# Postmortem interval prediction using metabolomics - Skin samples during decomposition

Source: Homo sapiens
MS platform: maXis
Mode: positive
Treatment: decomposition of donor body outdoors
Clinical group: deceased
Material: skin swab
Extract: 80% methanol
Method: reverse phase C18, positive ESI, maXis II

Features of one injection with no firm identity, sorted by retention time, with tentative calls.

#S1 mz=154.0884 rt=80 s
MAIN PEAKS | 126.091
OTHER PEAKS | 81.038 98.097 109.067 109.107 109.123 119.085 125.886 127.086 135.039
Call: Neutral losses: CH3NO to 109.067. Small ions: 98.097 C6H12N+.

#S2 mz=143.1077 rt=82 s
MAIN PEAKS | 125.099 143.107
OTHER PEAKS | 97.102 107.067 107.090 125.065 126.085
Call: Best ion formula, uncertain: C8H15O2+. This scan alone may not settle the call.

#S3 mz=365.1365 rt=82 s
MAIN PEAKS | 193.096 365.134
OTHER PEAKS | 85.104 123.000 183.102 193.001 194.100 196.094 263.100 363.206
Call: Best ion formula, uncertain: C20H22NaO5+. This scan alone may not settle the call.

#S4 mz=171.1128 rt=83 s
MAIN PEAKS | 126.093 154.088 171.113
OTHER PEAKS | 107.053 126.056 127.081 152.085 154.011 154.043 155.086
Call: Ion formula C8H15N2O2+; adduct and structure open. This scan alone may not settle the call.

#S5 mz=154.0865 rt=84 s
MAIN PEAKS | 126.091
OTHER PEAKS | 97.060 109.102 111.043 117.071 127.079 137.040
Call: Best ion formula, uncertain: C8H12NO2+. Estimated probability 0.65.
Ranked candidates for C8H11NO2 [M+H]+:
  0.08 4-methyl-2,4,5,6-tetrahydrocyclopenta[c]pyrrole-1,3-diol, CC1CCc2c(O)[nH]c(O)c21
  0.03 3-ethenyl-3-methylpiperidine-2,6-dione, C=CC1(C)CCC(=O)NC1=O
  0.89 not listed
Assigned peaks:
  111.043 = C6H7O2+ loss of C2H5N
  126.091 = C7H12NO+ loss of CO

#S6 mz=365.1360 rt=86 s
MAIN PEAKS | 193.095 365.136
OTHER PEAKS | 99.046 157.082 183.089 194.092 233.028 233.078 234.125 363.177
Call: Ion formula C20H22NaO5+; adduct and structure open. Another ion of the same compound would help confirm this.

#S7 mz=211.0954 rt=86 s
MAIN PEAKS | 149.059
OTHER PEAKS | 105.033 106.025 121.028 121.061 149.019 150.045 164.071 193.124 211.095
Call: Likely 2-(2-Hydroxyethoxy)ethyl benzoate, O=C(OCCOCCO)c1ccccc1 (C11H14O4, [M+H]+). Class: Benzene and substituted derivatives. This scan alone may not settle the call. Estimated probability 0.77.
Ranked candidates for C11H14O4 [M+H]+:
  0.77 2-(2-Hydroxyethoxy)ethyl benzoate, O=C(OCCOCCO)c1ccccc1
  0.23 not listed
Assigned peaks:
  105.033 = C7H5O+ benzoyl
  121.028 = C7H5O2+ loss of C4H10O2
  149.059 = C9H9O2+ loss of C2H6O2
  211.095 = C11H15O4+ precursor

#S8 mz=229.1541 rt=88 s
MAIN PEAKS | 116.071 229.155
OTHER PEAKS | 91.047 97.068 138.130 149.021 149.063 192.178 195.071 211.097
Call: Small ions: 138.130 C9H16N+, 116.071 C5H10NO2+.

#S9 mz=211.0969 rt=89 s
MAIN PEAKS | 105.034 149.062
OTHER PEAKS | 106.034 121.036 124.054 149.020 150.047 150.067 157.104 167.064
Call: Ion formula C11H15O4+; adduct and structure open. This scan alone may not settle the call. Some main peaks are unassigned, so the spectrum may be mixed.

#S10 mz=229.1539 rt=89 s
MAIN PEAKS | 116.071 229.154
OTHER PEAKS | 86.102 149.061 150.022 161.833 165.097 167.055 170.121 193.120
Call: Best ion formula, uncertain: C11H21N2O3+. The call may need more than this one scan.

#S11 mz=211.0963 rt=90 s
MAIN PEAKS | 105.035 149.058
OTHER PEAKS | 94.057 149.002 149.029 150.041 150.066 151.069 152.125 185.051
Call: Ion formula C11H15O4+; adduct and structure open. This scan alone may not settle the call. Some main peaks are unassigned, so the spectrum may be mixed.

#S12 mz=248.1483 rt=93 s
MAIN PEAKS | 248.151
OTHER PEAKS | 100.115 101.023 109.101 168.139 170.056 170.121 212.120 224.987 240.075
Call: Ion formula C11H22NO5+; adduct and structure open. This scan alone may not settle the call.

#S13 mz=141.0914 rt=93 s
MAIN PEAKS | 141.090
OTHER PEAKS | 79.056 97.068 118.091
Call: Ion formula C8H13O2+; adduct and structure open. This scan alone may not settle the call.

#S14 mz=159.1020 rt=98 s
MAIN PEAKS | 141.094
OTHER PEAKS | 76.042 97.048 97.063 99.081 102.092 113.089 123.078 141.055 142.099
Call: Best ion formula, uncertain: C8H15O3+. This scan alone may not settle the call.

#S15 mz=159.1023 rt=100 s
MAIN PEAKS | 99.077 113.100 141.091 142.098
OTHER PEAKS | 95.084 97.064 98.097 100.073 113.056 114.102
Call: Best ion formula, uncertain: C8H15O3+.

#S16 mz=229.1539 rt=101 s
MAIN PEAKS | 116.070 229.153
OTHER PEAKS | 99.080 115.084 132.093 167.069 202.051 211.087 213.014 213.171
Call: C11H21N2O3+; most likely C11H20N2O3 as [M+H]+. No structure assigned. Estimated probability 0.78.
Assigned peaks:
  99.080 = C6H11O+ loss of C5H10N2O2
  116.070 = C5H10NO2+ loss of C6H11NO
  229.153 = C11H21N2O3+ precursor

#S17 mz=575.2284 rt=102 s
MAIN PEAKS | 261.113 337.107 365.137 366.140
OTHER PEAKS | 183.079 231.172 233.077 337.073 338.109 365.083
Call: Best ion formula, uncertain: C31H36NaO9+. This scan alone may not settle the call. Estimated probability 0.68.
Assigned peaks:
  231.172 = C14H24NaO+
  233.077 = C11H14NaO4+
  337.073 = C19H13O6+
  365.083 = C15H18NaO9+

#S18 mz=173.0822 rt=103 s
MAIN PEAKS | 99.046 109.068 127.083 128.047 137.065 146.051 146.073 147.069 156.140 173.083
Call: Best ion formula, uncertain: C8H13O4+. This scan alone may not settle the call.

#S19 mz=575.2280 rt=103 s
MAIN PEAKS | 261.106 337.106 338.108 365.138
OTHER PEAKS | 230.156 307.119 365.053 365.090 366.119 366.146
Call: Best ion formula, uncertain: C31H36NaO9+. This scan alone may not settle the call. Estimated probability 0.62.
Assigned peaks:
  307.119 = C16H19O6+
  365.090 = C17H17O9+

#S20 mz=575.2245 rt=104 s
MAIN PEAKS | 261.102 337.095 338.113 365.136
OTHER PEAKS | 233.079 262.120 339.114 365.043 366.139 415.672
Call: C31H36NaO9+; most likely C31H36O9 as [M+Na]+. No structure assigned. This scan alone may not settle the call. Estimated probability 0.71.
Assigned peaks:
  337.095 = C16H17O8+

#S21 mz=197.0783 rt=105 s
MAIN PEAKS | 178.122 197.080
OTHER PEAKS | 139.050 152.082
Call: Best ion formula, uncertain: C10H13O4+. This scan alone may not settle the call.

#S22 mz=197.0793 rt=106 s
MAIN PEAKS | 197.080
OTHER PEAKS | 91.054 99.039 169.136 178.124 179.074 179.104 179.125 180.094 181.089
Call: Best ion formula, uncertain: C10H13O4+. This scan alone may not settle the call.

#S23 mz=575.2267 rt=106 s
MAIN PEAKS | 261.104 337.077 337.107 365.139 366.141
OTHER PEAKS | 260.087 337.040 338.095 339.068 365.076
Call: C31H36NaO9+; most likely C31H36O9 as [M+Na]+. No structure assigned. This scan alone may not settle the call. Estimated probability 0.72.

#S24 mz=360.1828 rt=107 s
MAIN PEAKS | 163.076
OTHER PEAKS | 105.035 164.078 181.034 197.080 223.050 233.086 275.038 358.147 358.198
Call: Likely Di(propylene glycol) dibenzoate, CC(COCC(C)OC(=O)c1ccccc1)OC(=O)c1ccccc1 or a close isomer (C20H22O5, [M+NH4]+). Class: Benzene and substituted derivatives. This scan alone may not settle the call. Estimated probability 0.79.
Ranked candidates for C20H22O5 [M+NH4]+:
  0.46 Di(propylene glycol) dibenzoate, CC(COCC(C)OC(=O)c1ccccc1)OC(=O)c1ccccc1
  0.19 2-(2-benzoyloxypropoxy)propyl benzoate, CC(COC(=O)c1ccccc1)OCC(C)OC(=O)c1ccccc1
  0.09 2-(1-benzoyloxypropan-2-yloxy)propyl benzoate, CC(COC(=O)c1ccccc1)OC(C)COC(=O)c1ccccc1
  0.08 3-(3-benzoyloxypropoxy)propyl benzoate, O=C(OCCCOCCCOC(=O)c1ccccc1)c1ccccc1
  0.18 not listed
Assigned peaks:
  105.035 = C7H5O+
  163.076 = C10H11O2+ loss of C10H15NO3
  197.080 = C10H13O4+ loss of C10H13NO

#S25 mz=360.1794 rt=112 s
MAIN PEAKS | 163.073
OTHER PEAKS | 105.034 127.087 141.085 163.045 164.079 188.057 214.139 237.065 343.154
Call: Best ion formula, uncertain: C20H26NO5+. Some main peaks are unassigned, so the spectrum may be mixed.

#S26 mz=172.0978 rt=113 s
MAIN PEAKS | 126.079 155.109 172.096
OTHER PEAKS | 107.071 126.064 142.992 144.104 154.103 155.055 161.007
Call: Neutral losses: CO to 144.104.

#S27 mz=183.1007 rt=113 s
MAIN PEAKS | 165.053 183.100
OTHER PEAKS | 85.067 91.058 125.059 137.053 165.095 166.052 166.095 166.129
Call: Best ion formula, uncertain: C10H15O3+.

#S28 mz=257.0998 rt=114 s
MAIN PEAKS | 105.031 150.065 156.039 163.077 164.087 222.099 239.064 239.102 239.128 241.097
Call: Unassigned.

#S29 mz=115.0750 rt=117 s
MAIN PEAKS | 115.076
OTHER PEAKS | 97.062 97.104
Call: Best ion formula, uncertain: C6H11O2+. This scan alone may not settle the call.

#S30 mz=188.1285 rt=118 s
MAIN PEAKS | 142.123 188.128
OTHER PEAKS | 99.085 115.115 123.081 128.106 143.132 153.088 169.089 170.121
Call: C9H18NO3+; most likely C9H17NO3 as [M+H]+. No structure assigned. Estimated probability 0.89.
Assigned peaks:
  123.081 = C8H11O+ loss of CH7NO2
  128.106 = C7H14NO+ loss of C2H4O2
  142.123 = C8H16NO+ loss of CH2O2
  188.128 = C9H18NO3+ precursor

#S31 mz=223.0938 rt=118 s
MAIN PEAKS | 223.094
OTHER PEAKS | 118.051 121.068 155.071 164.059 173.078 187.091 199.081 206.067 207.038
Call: Best ion formula, uncertain: C10H16NaO4+. This scan alone may not settle the call.

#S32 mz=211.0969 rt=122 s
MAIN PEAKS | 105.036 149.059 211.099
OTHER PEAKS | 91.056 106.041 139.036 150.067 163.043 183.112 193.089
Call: Likely 2-(2-Hydroxyethoxy)ethyl benzoate, O=C(OCCOCCO)c1ccccc1 (C11H14O4, [M+H]+). This scan alone may not settle the call. Estimated probability 0.77.
Ranked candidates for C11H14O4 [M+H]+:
  0.77 2-(2-Hydroxyethoxy)ethyl benzoate, O=C(OCCOCCO)c1ccccc1
  0.23 not listed
Assigned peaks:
  149.059 = C9H9O2+ loss of C2H6O2
  211.099 = C11H15O4+ precursor

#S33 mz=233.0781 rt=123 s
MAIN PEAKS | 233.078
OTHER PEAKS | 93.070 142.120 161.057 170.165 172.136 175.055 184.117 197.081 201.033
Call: Best ion formula, uncertain: C11H14NaO4+. Another ion of the same compound would help confirm this.

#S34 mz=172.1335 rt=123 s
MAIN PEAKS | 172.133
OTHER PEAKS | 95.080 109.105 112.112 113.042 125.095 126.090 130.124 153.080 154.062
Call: Best ion formula, uncertain: C9H18NO2+.
